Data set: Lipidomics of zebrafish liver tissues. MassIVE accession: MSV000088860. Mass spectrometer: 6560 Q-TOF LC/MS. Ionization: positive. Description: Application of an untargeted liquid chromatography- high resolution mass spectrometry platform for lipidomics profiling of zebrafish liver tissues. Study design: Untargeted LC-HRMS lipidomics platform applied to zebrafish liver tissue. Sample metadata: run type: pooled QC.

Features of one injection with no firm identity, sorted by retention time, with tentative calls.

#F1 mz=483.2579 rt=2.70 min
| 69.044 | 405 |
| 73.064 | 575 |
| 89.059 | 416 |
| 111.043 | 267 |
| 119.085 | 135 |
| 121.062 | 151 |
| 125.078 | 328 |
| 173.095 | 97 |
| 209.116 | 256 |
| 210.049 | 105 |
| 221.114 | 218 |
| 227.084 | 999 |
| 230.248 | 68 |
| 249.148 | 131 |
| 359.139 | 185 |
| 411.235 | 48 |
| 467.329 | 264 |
Small ions: 119.085 C9H11+, 89.059 C4H9O2+, 69.044 C3H5N2+. Often a marker: 89.059 (polyethylene glycol unit); isomers are possible.

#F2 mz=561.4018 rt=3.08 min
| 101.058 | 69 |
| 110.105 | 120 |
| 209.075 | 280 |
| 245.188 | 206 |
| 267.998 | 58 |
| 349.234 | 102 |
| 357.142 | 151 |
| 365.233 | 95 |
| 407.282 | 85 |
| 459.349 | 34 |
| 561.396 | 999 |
Composition C28H58NaO9+; not identified further. This ion alone may not settle the call.

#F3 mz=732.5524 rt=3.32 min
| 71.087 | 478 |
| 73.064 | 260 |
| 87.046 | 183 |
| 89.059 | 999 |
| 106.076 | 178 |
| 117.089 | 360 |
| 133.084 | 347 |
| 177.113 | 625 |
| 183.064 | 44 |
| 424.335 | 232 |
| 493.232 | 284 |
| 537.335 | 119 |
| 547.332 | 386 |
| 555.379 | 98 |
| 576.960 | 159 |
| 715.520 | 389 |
Composition C36H78NO13+; not identified further. This scan alone may not settle the call.

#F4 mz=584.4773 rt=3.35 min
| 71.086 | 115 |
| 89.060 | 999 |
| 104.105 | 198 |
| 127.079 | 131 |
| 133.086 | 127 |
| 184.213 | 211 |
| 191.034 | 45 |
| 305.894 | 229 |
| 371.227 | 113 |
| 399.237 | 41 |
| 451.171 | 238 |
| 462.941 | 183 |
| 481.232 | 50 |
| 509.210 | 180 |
Likely formula C30H62O9 ([M+NH4]+, ion C30H66NO9+).

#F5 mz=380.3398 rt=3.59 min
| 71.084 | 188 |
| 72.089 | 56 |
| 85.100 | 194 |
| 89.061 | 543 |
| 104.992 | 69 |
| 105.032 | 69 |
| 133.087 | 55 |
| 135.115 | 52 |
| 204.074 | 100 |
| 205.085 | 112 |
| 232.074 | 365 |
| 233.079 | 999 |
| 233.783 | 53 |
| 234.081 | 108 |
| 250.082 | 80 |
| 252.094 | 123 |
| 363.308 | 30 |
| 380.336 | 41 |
Likely formula C20H42O5 ([M+NH4]+, ion C20H46NO5+). Some main peaks are unassigned, so the spectrum may be mixed.

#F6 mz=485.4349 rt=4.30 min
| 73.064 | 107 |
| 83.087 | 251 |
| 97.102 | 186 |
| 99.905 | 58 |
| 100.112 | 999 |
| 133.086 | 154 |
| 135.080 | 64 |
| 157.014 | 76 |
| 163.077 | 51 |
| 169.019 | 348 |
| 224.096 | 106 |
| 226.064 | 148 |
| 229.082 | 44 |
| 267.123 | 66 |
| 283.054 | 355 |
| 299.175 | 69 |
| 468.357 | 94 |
Small ions: 100.112 C6H14N+, 97.102 C7H13+.

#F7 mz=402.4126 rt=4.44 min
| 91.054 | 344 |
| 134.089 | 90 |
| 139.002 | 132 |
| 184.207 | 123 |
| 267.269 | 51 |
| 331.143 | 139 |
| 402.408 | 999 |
Tentative composition C28H52N+.

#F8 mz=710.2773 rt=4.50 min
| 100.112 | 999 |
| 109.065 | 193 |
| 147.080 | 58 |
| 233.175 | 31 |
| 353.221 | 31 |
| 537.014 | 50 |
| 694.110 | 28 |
Tentative formulas, best first: C26H48NO21+ 0.12. Small ions: 100.112 C6H14N+.

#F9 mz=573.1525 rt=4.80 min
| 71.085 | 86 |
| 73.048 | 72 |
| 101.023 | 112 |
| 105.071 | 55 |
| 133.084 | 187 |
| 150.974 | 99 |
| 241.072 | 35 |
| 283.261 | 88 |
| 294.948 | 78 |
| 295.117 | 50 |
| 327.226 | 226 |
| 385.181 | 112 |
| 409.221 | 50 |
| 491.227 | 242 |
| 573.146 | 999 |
Small ions: 105.071 C8H9+, 101.023 C4H5O3+, 71.085 C5H11+.

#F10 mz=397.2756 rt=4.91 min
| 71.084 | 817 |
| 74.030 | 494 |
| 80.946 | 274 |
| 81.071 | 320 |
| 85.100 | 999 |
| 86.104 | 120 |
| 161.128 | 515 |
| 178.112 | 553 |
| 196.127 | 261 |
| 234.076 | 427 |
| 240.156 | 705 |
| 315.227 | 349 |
Tentatively the lipid LPA O-16:0 (C19H41O6P, [M+H]+).

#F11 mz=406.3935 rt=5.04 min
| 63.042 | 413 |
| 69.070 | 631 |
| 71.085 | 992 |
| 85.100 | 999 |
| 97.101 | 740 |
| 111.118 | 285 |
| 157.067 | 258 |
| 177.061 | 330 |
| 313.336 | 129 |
Small ions: 97.101 C7H13+, 85.100 C6H13+, 71.085 C5H11+, 69.070 C5H9+.

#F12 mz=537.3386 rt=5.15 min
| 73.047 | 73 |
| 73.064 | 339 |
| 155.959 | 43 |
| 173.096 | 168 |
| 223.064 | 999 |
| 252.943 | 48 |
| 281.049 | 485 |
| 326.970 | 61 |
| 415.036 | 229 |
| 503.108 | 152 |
Likely siloxane background ion.

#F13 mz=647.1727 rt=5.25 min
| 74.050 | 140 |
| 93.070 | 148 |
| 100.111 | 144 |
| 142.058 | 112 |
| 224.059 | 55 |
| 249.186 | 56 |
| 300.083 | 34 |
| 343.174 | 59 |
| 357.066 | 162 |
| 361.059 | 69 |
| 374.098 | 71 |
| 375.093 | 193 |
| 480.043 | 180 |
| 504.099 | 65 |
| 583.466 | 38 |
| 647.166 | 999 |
Small ions: 100.111 C6H14N+, 93.070 C7H9+.

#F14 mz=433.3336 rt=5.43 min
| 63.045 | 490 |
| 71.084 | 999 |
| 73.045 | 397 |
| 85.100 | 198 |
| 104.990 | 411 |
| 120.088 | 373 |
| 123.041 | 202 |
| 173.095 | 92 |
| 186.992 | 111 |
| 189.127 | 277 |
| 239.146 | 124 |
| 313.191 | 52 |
Tentative composition C27H45O4+. This scan alone may not settle the call. Some main peaks are unassigned, so the spectrum may be mixed.

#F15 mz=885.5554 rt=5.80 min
| 67.052 | 69 |
| 101.098 | 77 |
| 159.116 | 64 | [C12H15+]
| 175.146 | 80 |
| 187.150 | 108 |
| 205.121 | 86 |
| 209.078 | 86 |
| 217.269 | 36 |
| 243.210 | 160 | [C18H27+]
| 269.230 | 36 |
| 285.219 | 131 | [C20H29O+]
| 341.300 | 81 |
| 341.880 | 32 |
| 342.306 | 68 |
| 569.292 | 32 |
| 625.517 | 999 |
| 626.525 | 69 |
| 728.891 | 33 |
| 803.531 | 77 |
| 828.553 | 31 |
| 842.529 | 48 |
| 850.458 | 31 |
| 865.496 | 61 |
| 867.532 | 45 | [C47H80O12P+ (loss of H2O)]
| 885.546 | 361 | [C47H82O13P+ (precursor)]
Likely formula C47H81O13P ([M+H]+, ion C47H82O13P+). Class: Glycerophospholipids.

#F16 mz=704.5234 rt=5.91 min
| 89.061 | 74 |
| 103.076 | 121 | [C5H11O2+]
| 133.085 | 275 |
| 177.108 | 115 |
| 184.073 | 999 | [C5H15NO4P+]
| 259.174 | 63 |
| 289.252 | 62 | [C20H33O+]
| 357.066 | 70 |
| 515.273 | 34 |
| 540.096 | 69 |
| 669.518 | 52 |
| 704.519 | 230 | [C38H75NO8P+ (precursor)]
Likely the lipid PC 30:1 (C38H74NO8P, [M+H]+). This scan alone may not settle the call.
